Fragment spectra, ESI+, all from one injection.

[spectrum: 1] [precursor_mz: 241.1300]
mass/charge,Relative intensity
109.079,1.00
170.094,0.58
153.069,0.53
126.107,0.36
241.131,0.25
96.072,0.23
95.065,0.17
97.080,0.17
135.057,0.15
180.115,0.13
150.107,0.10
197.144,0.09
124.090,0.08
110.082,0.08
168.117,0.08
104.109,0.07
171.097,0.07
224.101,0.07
The ion is C10H17N4O3+. This scan alone may not settle the call. Some main peaks are unassigned, so the spectrum may be mixed. Elutes at 0.3 min.

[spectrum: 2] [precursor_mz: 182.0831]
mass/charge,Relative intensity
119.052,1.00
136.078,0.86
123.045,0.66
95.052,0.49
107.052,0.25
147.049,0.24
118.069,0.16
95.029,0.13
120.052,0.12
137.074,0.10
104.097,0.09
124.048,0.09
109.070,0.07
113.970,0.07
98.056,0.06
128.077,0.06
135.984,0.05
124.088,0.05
Tentative composition C9H12NO3+. This scan alone may not settle the call. Some main peaks are unassigned, so the spectrum may be mixed. Elutes at 0.4 min.

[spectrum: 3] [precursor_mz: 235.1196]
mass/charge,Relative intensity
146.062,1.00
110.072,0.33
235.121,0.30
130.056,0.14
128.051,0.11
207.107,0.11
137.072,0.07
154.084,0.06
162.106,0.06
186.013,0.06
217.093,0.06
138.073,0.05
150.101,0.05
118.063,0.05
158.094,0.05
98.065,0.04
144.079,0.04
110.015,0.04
Tentatively Cyclo(his-pro), O=C1C(Cc2cnc[nH]2)N=C(O)C2CCCN12 (C11H14N4O2, [M+H]+). Class: Carboxylic acids and derivatives. This scan alone may not settle the call. Elutes at 0.4 min.
Possible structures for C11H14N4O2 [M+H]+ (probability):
64% Cyclo(his-pro), O=C1C(Cc2cnc[nH]2)N=C(O)C2CCCN12
36% none of these
Peak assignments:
110.072 = C5H8N3+
128.051 = C9H6N+
137.072 = C7H9N2O+ (loss of C4H6N2O)
144.079 = C10H10N+ (loss of CH5N3O2)
146.062 = C9H8NO+ (loss of C2H7N3O)
150.101 = C8H12N3+ (loss of C3H3NO2)
235.121 = C11H15N4O2+ precursor

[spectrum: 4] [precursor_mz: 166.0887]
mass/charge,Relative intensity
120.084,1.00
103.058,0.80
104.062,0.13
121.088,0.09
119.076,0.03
Precursor loses CH2O2 to 120.084. Candidate ion formulas, none certain: C6H16NO2S+ (68% of fragment height). The first would be C6H15NO2S as [M+H]+. Assuming C6H16NO2S+: main product ions: 120.084 C5H14NS+, 103.058 C5H11S+. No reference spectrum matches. Elutes at 0.4 min.

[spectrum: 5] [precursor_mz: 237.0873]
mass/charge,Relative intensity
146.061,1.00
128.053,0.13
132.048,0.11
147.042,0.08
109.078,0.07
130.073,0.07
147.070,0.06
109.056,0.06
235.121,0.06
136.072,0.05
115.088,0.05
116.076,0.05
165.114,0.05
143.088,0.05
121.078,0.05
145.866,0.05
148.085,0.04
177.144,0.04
Tentative composition C11H13N2O4+. This scan alone may not settle the call. Elutes at 0.4 min.
Possible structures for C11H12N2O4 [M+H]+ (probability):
17% 3-(3-hydroxy-2-oxo-2,3-dihydro-1H-indol-3-yl)-alanine, NC(CC1(O)C(=O)Nc2ccccc21)C(=O)O
9% Formylkynurenine, NC(CC(=O)c1ccccc1NC=O)C(=O)O
74% none of these
Peak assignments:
109.078 = C6H9N2+
146.061 = C9H8NO+ (loss of C2H5NO3)

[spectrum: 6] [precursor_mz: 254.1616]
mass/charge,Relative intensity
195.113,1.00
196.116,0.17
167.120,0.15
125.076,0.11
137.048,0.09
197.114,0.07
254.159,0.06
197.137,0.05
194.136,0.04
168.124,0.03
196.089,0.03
Tentatively Verpacamide A, NC(N)=NCCCC1NC(=O)C2CCCN2C1=O or a related isomer (C11H19N5O2, [M+H]+). This scan alone may not settle the call. Elutes at 0.5 min.
Possible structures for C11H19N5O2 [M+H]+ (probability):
57% Verpacamide A, NC(N)=NCCCC1NC(=O)C2CCCN2C1=O
43% none of these
Peak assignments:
195.113 = C10H15N2O2+ (loss of CH5N3)
254.159 = C11H20N5O2+ precursor

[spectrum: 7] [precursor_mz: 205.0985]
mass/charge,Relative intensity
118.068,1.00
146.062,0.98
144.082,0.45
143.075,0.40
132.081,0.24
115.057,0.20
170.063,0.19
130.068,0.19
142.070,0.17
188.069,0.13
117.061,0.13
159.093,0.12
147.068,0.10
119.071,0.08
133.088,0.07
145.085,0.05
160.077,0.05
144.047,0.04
Tentative composition C11H13N2O2+. This scan alone may not settle the call. Some main peaks are unassigned, so the spectrum may be mixed. Elutes at 1.0 min.

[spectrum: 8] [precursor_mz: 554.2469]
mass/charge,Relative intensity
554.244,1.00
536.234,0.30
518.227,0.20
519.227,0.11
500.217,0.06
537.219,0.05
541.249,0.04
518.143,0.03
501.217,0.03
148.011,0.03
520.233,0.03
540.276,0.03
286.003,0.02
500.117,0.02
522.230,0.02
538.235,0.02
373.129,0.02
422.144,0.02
Precursor loses NH3 to 537.219, H2O to 536.234, 2 H2O to 518.227, 3 H2O to 500.217. No formula scored well. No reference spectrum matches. Elutes at 3.9 min.

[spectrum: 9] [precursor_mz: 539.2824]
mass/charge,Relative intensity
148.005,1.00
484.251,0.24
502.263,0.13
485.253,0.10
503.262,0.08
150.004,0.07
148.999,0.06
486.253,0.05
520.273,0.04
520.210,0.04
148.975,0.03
[M+Na]+ of C26H45NO7S; probably Taurocholic acid, CC(CCC(=O)NCCS(=O)(=O)O)C1CCC2C3C(O)CC4CC(O)CCC4(C)C3CC(O)C12C or a near isomer. Class: Steroids and steroid derivatives. The selected precursor is its M+1 isotope peak. Elutes at 3.9 min.

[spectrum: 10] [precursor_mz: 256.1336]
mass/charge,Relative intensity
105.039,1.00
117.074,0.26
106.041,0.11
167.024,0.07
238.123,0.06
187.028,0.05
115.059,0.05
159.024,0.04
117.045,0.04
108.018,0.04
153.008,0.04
Tentative composition C16H18NO2+. This scan alone may not settle the call. Some main peaks are unassigned, so the spectrum may be mixed. Elutes at 4.0 min.

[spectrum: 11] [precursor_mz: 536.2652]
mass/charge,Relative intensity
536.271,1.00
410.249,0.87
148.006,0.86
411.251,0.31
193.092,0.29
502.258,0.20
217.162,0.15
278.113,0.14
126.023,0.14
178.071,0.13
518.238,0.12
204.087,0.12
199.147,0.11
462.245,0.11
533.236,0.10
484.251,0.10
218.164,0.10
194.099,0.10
Tentative composition C26H43NNaO7S+. Class: Steroids and steroid derivatives. Elutes at 4.1 min.
Peak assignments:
126.023 = C2H8NO3S+
148.006 = C4H6NO3S+
178.071 = C6H12NO5+
204.087 = C8H14NO5+
217.162 = C12H25OS+

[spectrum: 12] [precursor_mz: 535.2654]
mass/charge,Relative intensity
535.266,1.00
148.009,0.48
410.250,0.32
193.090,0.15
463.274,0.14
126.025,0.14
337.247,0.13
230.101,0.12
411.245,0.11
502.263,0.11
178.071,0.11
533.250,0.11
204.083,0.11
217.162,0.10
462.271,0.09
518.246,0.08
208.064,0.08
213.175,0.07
Tentative composition C27H44NaO7S+. This ion alone may not settle the call. Elutes at 4.1 min.
Peak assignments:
193.090 = C8H17O3S+
217.162 = C12H25OS+
337.247 = C22H34NaO+
411.245 = C24H36NaO4+
535.266 = C27H44NaO7S+ precursor

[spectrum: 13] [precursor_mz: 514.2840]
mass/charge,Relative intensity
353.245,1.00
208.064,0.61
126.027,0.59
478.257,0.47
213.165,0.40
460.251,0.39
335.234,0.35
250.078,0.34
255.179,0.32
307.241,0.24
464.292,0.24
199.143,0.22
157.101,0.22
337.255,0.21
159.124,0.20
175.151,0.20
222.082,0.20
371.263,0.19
Likely formula C26H43NO7S ([M+H]+, ion C26H44NO7S+). Class: Steroids and steroid derivatives. Elutes at 4.2 min.
Possible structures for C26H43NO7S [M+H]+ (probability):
8% 7-oxo-taurodeoxycholate, CC(CCC(=O)NCCS(=O)(=O)O)C1CCC2C3C(=O)CC4CC(O)CCC4(C)C3CC(O)C12C
6% CC(CCC(=O)NCCS(=O)(=O)O)C1CCC2C3C(=O)C(O)C4CC(O)CCC4(C)C3CCC12C (in silico)
86% none of these
Peak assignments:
157.101 = C12H13+
175.151 = C10H23S+
208.064 = C7H14NO4S+
255.179 = C15H27OS+
307.241 = C23H31+
335.234 = C24H31O+
353.245 = C24H33O2+
371.263 = C21H39O3S+
460.251 = C26H38NO4S+ (loss of 3 H2O)
478.257 = C26H40NO5S+ (loss of 2 H2O)

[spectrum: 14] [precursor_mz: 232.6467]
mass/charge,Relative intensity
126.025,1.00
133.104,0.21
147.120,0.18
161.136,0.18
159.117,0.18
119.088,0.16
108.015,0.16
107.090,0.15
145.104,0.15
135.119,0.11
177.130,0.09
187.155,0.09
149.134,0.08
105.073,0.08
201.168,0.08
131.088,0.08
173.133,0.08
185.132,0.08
No formula scored well. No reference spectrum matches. Elutes at 4.5 min.

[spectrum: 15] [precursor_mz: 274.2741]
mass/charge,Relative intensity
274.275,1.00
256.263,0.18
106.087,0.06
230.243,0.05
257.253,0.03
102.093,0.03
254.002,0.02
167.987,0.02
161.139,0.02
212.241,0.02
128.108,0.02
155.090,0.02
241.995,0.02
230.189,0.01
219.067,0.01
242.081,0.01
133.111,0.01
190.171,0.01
Likely formula C16H35NO2 ([M+H]+, ion C16H36NO2+). Elutes at 4.7 min.
Possible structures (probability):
12% Palmitic acid, CCCCCCCCCCCCCCCC(=O)O as [M+NH4]+
9% Lauryldiethanolamine, CCCCCCCCCCCCN(CCO)CCO as [M+H]+
79% none of these
Peak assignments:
102.093 = C5H12NO+
106.087 = C4H12NO2+
128.108 = C7H14NO+
256.263 = C16H34NO+ (loss of H2O)
274.275 = C16H36NO2+ precursor

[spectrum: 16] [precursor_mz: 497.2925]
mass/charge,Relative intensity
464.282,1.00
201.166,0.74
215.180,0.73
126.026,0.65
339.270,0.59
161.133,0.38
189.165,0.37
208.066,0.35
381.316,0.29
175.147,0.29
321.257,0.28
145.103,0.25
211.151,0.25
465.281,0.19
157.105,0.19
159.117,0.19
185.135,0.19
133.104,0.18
The ion is C27H45O6S+. Class: Steroids and steroid derivatives. This scan alone may not settle the call. Elutes at 4.9 min.
Peak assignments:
133.104 = C7H17S+
145.103 = C8H17S+
157.105 = C9H17S+
159.117 = C12H15+
161.133 = C12H17+
175.147 = C13H19+
185.135 = C11H21S+
211.151 = C13H23S+
381.316 = C24H45OS+

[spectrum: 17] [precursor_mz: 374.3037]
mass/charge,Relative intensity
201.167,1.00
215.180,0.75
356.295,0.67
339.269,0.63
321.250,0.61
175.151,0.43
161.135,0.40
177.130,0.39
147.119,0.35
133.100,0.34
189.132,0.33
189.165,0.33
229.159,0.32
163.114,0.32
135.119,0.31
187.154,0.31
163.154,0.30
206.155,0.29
The ion is C24H40NO2+. This scan alone may not settle the call. Some main peaks are unassigned, so the spectrum may be mixed. Elutes at 5.1 min.

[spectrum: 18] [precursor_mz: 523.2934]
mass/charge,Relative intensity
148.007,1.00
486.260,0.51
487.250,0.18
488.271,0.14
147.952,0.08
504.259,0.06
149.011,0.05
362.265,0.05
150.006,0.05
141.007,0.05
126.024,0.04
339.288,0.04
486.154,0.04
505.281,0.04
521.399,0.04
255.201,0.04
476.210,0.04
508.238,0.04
Tentatively Taurochenodeoxycholic acid, CC(CCC(=O)NCCS(=O)(=O)O)C1CCC2C3C(O)CC4CC(O)CCC4(C)C3CCC12C or a related isomer (C26H45NO6S, [M+Na]+). The selected precursor is its M+1 isotope peak. Elutes at 5.2 min.

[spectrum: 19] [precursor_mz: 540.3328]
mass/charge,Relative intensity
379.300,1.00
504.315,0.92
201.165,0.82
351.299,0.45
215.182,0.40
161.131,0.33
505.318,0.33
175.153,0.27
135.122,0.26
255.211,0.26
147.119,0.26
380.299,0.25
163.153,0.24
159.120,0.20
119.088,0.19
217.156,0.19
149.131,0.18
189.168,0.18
Tentative composition C29H50NO6S+. Elutes at 5.3 min.
Peak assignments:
119.088 = C6H15S+
147.119 = C8H19S+
149.131 = C11H17+
159.120 = C9H19S+
161.131 = C12H17+
175.153 = C10H23S+
189.168 = C11H25S+
215.182 = C13H27S+
217.156 = C15H21O+
504.315 = C29H46NO4S+ (loss of 2 H2O)

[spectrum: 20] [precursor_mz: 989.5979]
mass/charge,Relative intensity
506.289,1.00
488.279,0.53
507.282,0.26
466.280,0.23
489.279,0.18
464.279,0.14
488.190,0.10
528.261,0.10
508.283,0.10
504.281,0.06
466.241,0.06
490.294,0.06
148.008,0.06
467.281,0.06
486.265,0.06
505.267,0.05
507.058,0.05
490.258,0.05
Tentative composition C52H90N2NaO10S2+. Elutes at 5.3 min.
Peak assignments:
148.008 = C4H6NO3S+

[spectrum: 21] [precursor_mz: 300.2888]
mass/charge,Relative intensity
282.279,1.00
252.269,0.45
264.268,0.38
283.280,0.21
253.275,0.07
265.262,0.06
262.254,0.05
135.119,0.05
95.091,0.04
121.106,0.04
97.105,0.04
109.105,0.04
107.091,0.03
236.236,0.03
Likely formula C18H37NO2 ([M+H]+, ion C18H38NO2+). This scan alone may not settle the call. Elutes at 5.4 min.
Peak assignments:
252.269 = C17H34N+ (loss of CH4O2)
264.268 = C18H34N+ (loss of 2 H2O)
282.279 = C18H36NO+ (loss of H2O)

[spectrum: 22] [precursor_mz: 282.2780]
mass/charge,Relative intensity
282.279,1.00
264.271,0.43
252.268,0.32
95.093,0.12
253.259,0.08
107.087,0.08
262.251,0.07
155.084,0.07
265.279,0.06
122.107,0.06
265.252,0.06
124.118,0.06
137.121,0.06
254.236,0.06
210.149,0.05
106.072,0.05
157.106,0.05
Tentative composition C18H36NO+. Elutes at 5.4 min.
Peak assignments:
252.268 = C17H34N+ (loss of CH2O)
264.271 = C18H34N+ (loss of H2O)
265.252 = C18H33O+ (loss of NH3)
282.279 = C18H36NO+ precursor

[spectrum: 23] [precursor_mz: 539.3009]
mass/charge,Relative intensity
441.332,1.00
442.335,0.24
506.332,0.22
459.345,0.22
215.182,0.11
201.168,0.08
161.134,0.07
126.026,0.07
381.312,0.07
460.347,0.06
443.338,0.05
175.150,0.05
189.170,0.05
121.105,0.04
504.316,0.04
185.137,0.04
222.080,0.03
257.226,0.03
Likely formula C27H48O7S ([M+Na]+, ion C27H48NaO7S+). Class: Steroids and steroid derivatives. Elutes at 5.4 min.
Peak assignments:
161.134 = C9H21S+
201.168 = C12H25S+
215.182 = C13H27S+
441.332 = C27H46NaO3+ (loss of H2O4S)
459.345 = C27H48NaO4+ (loss of SO3)

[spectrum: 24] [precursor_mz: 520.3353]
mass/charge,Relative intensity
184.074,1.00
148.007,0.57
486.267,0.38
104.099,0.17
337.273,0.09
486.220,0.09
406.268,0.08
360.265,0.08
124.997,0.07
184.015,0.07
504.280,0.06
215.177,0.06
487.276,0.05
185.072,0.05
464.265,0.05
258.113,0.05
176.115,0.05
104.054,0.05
A weak lead: LPC 18:2, C26H50NO7P, [M+H]+. This scan alone may not settle the call. Elutes at 5.7 min.
Peak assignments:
184.015 = C7H7NO3P+
215.177 = C16H23+
258.113 = C15H16NO3+
337.273 = C21H37O3+
360.265 = C19H39NO3P+
406.268 = C20H41NO5P+

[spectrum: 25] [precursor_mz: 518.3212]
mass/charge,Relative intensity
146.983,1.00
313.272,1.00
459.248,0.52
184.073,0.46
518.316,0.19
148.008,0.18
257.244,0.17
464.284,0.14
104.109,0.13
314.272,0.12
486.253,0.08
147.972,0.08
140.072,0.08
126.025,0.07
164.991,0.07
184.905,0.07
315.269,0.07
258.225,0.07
A weak lead: LPC 16:0, C24H50NO7P, [M+Na]+. Elutes at 5.8 min.
Peak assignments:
104.109 = C5H14NO+
257.244 = C16H33O2+
313.272 = C19H37O3+
315.269 = C22H35O+
459.248 = C21H41NaO7P+ (loss of C3H9N)
518.316 = C24H50NNaO7P+ precursor

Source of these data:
Source given for the study: animalia
Acquired on: maXis
Preparation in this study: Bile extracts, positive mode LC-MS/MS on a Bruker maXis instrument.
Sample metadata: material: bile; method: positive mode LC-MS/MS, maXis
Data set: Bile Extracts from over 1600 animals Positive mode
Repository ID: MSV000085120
